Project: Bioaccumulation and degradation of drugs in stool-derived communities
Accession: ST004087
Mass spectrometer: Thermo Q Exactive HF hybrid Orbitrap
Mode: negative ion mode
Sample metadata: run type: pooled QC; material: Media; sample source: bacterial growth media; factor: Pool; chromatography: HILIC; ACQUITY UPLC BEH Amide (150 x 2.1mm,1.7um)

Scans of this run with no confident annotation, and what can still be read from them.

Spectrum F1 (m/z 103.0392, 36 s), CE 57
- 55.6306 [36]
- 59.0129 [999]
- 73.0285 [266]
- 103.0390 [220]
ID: The ion is C4H7O3-. (p = 1.00).
Peak formulas, by exact mass: 59.0129 = C2H3O2- (loss of C2H4O); 73.0285 = C3H5O2- (loss of CH2O); 103.0390 = C4H7O3- precursor

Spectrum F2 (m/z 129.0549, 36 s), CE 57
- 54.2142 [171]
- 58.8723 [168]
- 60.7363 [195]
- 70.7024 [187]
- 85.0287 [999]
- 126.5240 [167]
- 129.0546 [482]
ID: Ion C6H9O3-, likely [M-H]- of C6H10O3; structure open. This scan alone may not settle the call. (p = 0.77).
Peak formulas, by exact mass: 85.0287 = C4H5O2- (loss of C2H4O); 129.0546 = C6H9O3- precursor
Chance of each structure for C6H10O3 [M-H]-: 26% 2-Oxohexanoic acid, CCCCC(=O)C(=O)O; 4% 4-methyl-2-oxopentanoic acid, CC(C)CC(=O)C(=O)O; 70% something else

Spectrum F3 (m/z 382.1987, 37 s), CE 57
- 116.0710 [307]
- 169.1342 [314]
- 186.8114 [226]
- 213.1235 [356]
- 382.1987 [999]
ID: Ion C18H28N3O6-, likely [M-H]- of C18H29N3O6; structure open. This scan alone may not settle the call. (p = 0.92).
Peak formulas, by exact mass: 116.0710 = C5H10NO2-; 169.1342 = C9H17N2O-; 213.1235 = C10H17N2O3-; 382.1987 = C18H28N3O6- precursor

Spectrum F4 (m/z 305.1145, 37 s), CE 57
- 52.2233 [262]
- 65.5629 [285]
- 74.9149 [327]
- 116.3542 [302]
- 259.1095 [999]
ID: The ion is C15H17N2O5-. This scan alone may not settle the call.

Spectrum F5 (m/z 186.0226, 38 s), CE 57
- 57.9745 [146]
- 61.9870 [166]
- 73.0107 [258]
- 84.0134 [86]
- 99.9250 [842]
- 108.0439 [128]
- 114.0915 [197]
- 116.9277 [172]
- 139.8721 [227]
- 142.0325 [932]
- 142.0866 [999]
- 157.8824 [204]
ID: Tentative composition C7H8NO3S-. Some main peaks are unassigned, so the spectrum may be mixed. The spectrum may be mixed.

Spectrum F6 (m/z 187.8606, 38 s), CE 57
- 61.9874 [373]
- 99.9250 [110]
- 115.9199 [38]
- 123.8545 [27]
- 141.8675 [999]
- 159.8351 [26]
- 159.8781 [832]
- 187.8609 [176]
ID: Likely inorganic or metal-containing ion. (p = 0.80)

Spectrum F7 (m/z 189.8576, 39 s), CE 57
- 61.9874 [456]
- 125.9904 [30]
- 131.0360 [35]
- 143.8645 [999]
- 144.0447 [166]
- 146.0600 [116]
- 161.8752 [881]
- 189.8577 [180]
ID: Likely inorganic or metal-containing ion. This scan alone may not settle the call. (p = 0.78)

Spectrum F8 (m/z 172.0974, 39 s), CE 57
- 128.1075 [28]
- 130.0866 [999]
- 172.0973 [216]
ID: Tentatively N-acetyl-l-leucine, CC(=O)NC(CC(C)C)C(=O)O or a related isomer (C8H15NO3, [M-H]-). Class: Carboxylic acids and derivatives. (p = 0.52).
Peak formulas, by exact mass: 130.0866 = C6H12NO2- (loss of C2H2O); 172.0973 = C8H14NO3- precursor
Chance of each structure for C8H15NO3 [M-H]-: 52% N-acetyl-l-leucine, CC(=O)NC(CC(C)C)C(=O)O; 19% N-Acetyl-allo-isoleucine, CCC(C)C(NC(C)=O)C(=O)O; 29% something else

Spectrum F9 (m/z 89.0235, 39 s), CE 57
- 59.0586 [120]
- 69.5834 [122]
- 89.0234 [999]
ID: The ion is C3H5O3-. This scan alone may not settle the call.

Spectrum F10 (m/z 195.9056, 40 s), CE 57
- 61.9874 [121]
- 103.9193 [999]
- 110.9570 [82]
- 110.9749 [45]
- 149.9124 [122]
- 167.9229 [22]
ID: Likely inorganic or metal-containing ion. (p = 0.80)

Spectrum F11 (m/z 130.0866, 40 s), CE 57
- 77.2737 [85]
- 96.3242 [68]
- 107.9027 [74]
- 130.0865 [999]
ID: Tentative composition C6H12NO2-. This scan alone may not settle the call.

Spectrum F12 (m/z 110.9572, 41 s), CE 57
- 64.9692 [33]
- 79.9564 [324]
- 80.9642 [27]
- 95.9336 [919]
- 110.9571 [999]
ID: [M-H]- of CH4O2S2; best candidate, uncertain: (sulfanylsulfonyl)methane, CS(=O)(=O)S. Class: Sulfonyls. (p = 0.53).
Chance of each structure for CH4O2S2 [M-H]-: 53% (sulfanylsulfonyl)methane, CS(=O)(=O)S; 14% sulfinosulfanylmethane, CSS(=O)O; 33% something else

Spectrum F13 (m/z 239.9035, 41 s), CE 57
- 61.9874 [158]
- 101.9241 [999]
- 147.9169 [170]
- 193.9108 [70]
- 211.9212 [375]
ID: Likely inorganic or metal-containing ion. (p = 0.80)

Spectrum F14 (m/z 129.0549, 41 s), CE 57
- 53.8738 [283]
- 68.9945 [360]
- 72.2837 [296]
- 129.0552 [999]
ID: The ion is C6H9O3-. This scan alone may not settle the call.

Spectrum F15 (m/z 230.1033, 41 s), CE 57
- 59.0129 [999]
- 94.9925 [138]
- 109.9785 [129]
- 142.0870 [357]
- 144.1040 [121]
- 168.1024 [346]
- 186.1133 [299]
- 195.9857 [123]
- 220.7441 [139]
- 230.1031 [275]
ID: Ion C10H16NO5-, likely [M-H]- of C10H17NO5; structure open. (p = 0.88).
Peak formulas, by exact mass: 59.0129 = C2H3O2-; 142.0870 = C7H12NO2- (loss of C3H4O3); 168.1024 = C9H14NO2- (loss of CH2O3); 186.1133 = C9H16NO3- (loss of CO2); 230.1031 = C10H16NO5- precursor

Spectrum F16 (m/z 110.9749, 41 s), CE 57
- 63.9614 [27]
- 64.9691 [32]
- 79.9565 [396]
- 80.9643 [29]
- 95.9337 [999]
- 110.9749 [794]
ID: Likely inorganic or metal-containing ion. (p = 0.80) The spectrum may be mixed.

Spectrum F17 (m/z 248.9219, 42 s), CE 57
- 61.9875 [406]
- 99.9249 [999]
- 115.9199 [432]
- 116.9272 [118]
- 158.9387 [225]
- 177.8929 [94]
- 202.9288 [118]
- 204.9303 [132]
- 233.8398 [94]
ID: Likely inorganic or metal-containing ion. (p = 0.80)

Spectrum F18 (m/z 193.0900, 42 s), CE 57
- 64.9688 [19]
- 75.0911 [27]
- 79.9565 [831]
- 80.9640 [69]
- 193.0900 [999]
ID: [M-H]- of C8H18O3S; best candidate, uncertain: octane-1-sulfonic acid, CCCCCCCCS(=O)(=O)O. Class: Organic sulfonic acids and derivatives. This scan alone may not settle the call. (p = 0.63).
Peak formulas, by exact mass: 80.9640 = HO3S-; 193.0900 = C8H17O3S- precursor
Chance of each structure for C8H18O3S [M-H]-: 63% octane-1-sulfonic acid, CCCCCCCCS(=O)(=O)O; 37% something else

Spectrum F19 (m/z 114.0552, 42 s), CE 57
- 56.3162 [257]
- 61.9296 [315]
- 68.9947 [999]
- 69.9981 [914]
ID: Tentative composition C5H8NO2-. This scan alone may not settle the call. Some main peaks are unassigned, so the spectrum may be mixed.

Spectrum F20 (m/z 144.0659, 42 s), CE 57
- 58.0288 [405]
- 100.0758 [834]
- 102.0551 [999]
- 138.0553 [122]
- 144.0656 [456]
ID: Likely 4-acetamidobutanoate, CC(=O)NCCCC(=O)O (C6H11NO3, [M-H]-). Class: Carboxylic acids and derivatives. (p = 0.88).
Peak formulas, by exact mass: 58.0288 = C2H4NO- (loss of C4H6O2); 100.0758 = C5H10NO- (loss of CO2); 102.0551 = C4H8NO2- (loss of C2H2O); 144.0656 = C6H10NO3- precursor
Chance of each structure for C6H11NO3 [M-H]-: 88% 4-acetamidobutanoate, CC(=O)NCCCC(=O)O; 12% something else

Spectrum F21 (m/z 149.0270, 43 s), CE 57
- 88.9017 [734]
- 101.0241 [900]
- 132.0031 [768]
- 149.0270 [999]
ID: Tentative composition C5H9O3S-.

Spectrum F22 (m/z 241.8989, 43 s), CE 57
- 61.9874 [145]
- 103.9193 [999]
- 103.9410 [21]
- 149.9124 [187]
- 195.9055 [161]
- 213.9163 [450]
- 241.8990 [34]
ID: Likely inorganic or metal-containing ion. (p = 0.80)

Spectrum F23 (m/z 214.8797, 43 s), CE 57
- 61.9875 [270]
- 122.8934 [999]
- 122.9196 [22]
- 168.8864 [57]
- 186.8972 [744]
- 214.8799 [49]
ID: Likely inorganic or metal-containing ion. (p = 0.80)

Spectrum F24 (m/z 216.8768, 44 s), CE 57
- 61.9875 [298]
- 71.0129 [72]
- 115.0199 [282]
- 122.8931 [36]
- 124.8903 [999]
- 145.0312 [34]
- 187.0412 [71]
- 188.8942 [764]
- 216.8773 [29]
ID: Likely inorganic or metal-containing ion. (p = 0.80)

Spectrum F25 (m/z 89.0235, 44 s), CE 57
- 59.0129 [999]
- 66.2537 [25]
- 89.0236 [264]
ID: Ion C3H5O3-, likely [M-H]- of C3H6O3; structure open. This scan alone may not settle the call. (p = 0.74).
Peak formulas, by exact mass: 59.0129 = C2H3O2- (loss of CH2O); 89.0236 = C3H5O3- precursor
Chance of each structure for C3H6O3 [M-H]-: 5% 3-hydroxypropionic acid, O=C(O)CCO; 3% Methoxyacetic acid, COCC(=O)O; 3% 3-(hydroxymethyl)oxiran-2-ol, OCC1OC1O; 89% something else
